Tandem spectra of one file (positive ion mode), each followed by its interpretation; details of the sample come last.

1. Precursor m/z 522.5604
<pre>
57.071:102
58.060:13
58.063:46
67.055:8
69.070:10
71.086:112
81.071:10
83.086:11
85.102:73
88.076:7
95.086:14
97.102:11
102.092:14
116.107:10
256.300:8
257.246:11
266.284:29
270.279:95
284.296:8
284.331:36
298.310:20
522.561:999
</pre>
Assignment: Likely formula C35H71NO ([M+H]+, ion C35H72NO+). Class: Fatty Acyls. Estimated probability 0.92. Elutes at 1036 s.
Chance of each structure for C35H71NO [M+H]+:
N-octadecylheptadecanamide, CCCCCCCCCCCCCCCCCCNC(=O)CCCCCCCCCCCCCCCC (0.08)
CCCCCCCCCCCCCCCCCCN(C)C(=O)CCCCCCCCCCCCCCC (in silico) (0.04)
other (0.88)
Annotated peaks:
522.561: C35H72NO+ (precursor)
298.310: C19H40NO+
284.331: C19H42N+
284.296: C18H38NO+
266.284: C18H36N+
116.107: C6H14NO+
102.092: C5H12NO+
97.102: C7H13+
95.086: C7H11+
88.076: C4H10NO+
85.102: C6H13+
83.086: C6H11+
81.071: C6H9+
71.086: C5H11+
69.070: C5H9+
67.055: C5H7+
57.071: C4H9+

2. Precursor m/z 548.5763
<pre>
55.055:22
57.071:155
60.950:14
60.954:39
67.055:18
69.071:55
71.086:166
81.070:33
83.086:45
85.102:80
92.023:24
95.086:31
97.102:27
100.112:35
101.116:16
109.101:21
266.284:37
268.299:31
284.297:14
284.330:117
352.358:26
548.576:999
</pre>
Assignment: Likely formula C37H73NO ([M+H]+, ion C37H74NO+). Class: Fatty Acyls. Estimated probability 0.88. Elutes at 1039 s.
Chance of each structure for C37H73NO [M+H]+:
CCCCCCCCC=CCCCCCCCC(=O)N(C)CCCCCCCCCCCCCCCCCC (in silico) (0.07)
CCCCCCCCC=CCCCCCCCC(=O)NCCCCCCCCCCCCCCCCCCC (in silico) (0.05)
other (0.88)
Annotated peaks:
548.576: C37H74NO+ (precursor)
352.358: C23H46NO+
109.101: C8H13+
100.112: C6H14N+
97.102: C7H13+
95.086: C7H11+
85.102: C6H13+
83.086: C6H11+
81.070: C6H9+
71.086: C5H11+
69.071: C5H9+
67.055: C5H7+
57.071: C4H9+
55.055: C4H7+

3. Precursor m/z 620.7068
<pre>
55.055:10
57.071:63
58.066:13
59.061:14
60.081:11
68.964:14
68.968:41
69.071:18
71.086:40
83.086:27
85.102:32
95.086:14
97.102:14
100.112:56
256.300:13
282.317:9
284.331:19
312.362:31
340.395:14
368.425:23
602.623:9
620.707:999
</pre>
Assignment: Low-mass fragments fit 100.112 C6H14N+, 97.102 C7H13+, 95.086 C7H11+, 85.102 C6H13+, 83.086 C6H11+, 71.086 C5H11+, 69.071 C5H9+. Formula: undetermined. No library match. Elutes at 1034 s.

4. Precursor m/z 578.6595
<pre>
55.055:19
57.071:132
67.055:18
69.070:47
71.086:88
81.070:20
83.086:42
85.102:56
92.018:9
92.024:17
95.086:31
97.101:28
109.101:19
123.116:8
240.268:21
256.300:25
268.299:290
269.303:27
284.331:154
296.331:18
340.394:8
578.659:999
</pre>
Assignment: Tentative composition C40H84N+. Elutes at 1037 s.

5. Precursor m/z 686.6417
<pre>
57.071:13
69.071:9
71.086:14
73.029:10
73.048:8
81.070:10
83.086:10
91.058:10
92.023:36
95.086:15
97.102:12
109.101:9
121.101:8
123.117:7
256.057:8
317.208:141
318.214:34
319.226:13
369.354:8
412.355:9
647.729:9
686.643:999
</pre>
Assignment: The ion is C43H85NNaO3+. This ion alone may not settle the call. Elutes at 1037 s.

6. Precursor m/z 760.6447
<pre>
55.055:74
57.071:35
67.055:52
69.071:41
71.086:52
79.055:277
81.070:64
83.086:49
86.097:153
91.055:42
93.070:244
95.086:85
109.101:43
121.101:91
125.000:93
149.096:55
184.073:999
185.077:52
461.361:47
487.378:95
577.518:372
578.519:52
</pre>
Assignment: Low-mass fragments fit 149.096 C10H13O+, 121.101 C9H13+, 95.086 C7H11+, 93.070 C7H9+, 86.097 C5H12N+, 81.070 C6H9+, 79.055 C6H7+, 71.086 C5H11+. Formula: undetermined. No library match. Elutes at 1034 s.

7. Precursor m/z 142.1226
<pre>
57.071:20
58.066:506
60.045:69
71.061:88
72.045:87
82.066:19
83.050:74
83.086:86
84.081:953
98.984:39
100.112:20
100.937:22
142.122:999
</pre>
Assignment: Likely formula C8H15NO ([M+H]+, ion C8H16NO+). Estimated probability 0.72. Elutes at 1037 s.
Annotated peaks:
142.122: C8H16NO+ (precursor)
84.081: C5H10N+ (loss of C3H6O)
83.086: C6H11+ (loss of C2H5NO)
83.050: C5H7O+ (loss of C3H9N)
72.045: C3H6NO+ (loss of C5H10)
60.045: C2H6NO+ (loss of C6H10)
58.066: C3H8N+ (loss of C5H8O)

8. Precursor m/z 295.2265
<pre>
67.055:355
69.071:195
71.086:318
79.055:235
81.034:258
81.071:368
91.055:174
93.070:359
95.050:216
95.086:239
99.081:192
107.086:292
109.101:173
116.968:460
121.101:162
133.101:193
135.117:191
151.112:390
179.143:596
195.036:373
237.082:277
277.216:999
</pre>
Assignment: Likely formula C18H30O3 ([M+H]+, ion C18H31O3+). Estimated probability 0.88. Elutes at 1039 s.
Annotated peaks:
179.143: C12H19O+
151.112: C10H15O+
135.117: C10H15+
133.101: C10H13+
121.101: C9H13+
109.101: C8H13+
107.086: C8H11+
99.081: C6H11O+
95.086: C7H11+
95.050: C6H7O+
93.070: C7H9+
91.055: C7H7+
81.071: C6H9+
81.034: C5H5O+
79.055: C6H7+
71.086: C5H11+
69.071: C5H9+
67.055: C5H7+

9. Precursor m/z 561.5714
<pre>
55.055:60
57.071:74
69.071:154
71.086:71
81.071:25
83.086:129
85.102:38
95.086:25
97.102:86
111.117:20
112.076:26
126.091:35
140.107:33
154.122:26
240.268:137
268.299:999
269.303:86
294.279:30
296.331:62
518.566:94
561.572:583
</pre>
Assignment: Tentative composition C37H73N2O+. Elutes at 1037 s.

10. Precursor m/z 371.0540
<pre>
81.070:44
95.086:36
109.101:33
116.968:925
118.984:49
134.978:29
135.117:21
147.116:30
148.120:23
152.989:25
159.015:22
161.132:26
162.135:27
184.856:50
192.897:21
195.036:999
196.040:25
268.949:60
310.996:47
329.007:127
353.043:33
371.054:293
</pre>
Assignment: Likely metal adduct ion. Estimated probability 0.78. Elutes at 1040 s.

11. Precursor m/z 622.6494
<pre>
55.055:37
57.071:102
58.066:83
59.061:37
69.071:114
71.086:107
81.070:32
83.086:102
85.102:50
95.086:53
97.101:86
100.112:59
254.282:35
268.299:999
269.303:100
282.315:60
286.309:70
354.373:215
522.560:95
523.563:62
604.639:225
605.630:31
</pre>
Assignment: Tentative composition C41H84NO2+. Elutes at 1038 s.

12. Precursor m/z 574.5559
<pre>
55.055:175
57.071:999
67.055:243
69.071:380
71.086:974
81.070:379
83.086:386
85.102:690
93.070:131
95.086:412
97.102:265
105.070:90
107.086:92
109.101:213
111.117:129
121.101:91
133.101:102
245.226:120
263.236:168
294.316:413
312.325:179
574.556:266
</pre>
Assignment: Tentative composition C38H72NO2+. This spectrum alone may not be enough to confirm it. Estimated probability 0.66. Elutes at 1038 s.
Annotated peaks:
574.556: C38H72NO2+ (precursor)
294.316: C20H40N+
245.226: C18H29+
133.101: C10H13+
121.101: C9H13+
111.117: C8H15+
109.101: C8H13+
107.086: C8H11+
105.070: C8H9+
97.102: C7H13+
95.086: C7H11+
93.070: C7H9+
85.102: C6H13+
83.086: C6H11+
81.070: C6H9+
71.086: C5H11+
69.071: C5H9+
67.055: C5H7+
57.071: C4H9+
55.055: C4H7+

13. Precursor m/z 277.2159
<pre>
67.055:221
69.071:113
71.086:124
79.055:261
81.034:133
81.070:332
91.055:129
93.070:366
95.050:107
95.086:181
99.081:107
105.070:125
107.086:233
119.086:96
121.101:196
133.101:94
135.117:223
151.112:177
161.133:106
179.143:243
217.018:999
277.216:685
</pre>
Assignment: The ion is C18H29O2+. Estimated probability 1.00. Elutes at 1038 s.
Annotated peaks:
277.216: C18H29O2+ (precursor)
179.143: C12H19O+ (loss of C6H10O)
161.133: C12H17+
151.112: C10H15O+
135.117: C10H15+
133.101: C10H13+
121.101: C9H13+
119.086: C9H11+
107.086: C8H11+
105.070: C8H9+
99.081: C6H11O+
95.086: C7H11+
95.050: C6H7O+
93.070: C7H9+
91.055: C7H7+
81.070: C6H9+
81.034: C5H5O+
79.055: C6H7+
71.086: C5H11+
69.071: C5H9+
67.055: C5H7+

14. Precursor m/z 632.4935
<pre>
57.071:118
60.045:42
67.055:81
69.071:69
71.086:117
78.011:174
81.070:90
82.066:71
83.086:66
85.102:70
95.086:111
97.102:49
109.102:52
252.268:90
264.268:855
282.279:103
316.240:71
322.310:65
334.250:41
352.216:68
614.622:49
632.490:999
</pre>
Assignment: Low-mass fragments fit 109.102 C8H13+, 97.102 C7H13+, 95.086 C7H11+, 85.102 C6H13+, 83.086 C6H11+, 82.066 C5H8N+, 81.070 C6H9+, 71.086 C5H11+, 69.071 C5H9+, 67.055 C5H7+. Formula: undetermined. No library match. Elutes at 1033 s.

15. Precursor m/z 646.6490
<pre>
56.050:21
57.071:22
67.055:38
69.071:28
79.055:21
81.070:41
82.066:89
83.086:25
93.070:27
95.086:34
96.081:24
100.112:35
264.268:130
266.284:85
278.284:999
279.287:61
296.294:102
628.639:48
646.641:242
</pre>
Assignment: The ion is C43H84NO2+. Elutes at 1034 s.

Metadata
Organism or sample type: Homo sapiens
Instrument: Q-Exactive MS
Study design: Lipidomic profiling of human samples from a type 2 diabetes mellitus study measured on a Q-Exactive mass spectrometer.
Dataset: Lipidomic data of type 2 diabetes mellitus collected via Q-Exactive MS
